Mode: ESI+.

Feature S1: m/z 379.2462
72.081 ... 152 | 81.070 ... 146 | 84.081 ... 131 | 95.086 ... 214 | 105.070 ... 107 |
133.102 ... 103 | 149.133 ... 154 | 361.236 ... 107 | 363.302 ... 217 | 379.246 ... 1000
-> Precursor loses H2O to 361.236. Small ions: 149.133 C11H17+, 133.102 C10H13+, 105.070 C8H9+, 95.086 C7H11+, 84.081 C5H10N+, 81.070 C6H9+, 72.081 C4H10N+. Often a marker: 84.081 (lysine or pipecolate immonium); isomers are possible. No formula scored well. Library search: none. It comes off at 4.3 min.

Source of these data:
Organism: Mus musculus
Mass spectrometer: Q-Exactive
Material: feces
Dataset: assorted dataset
Keywords: hypoxia atherosclerosis sleep apnea
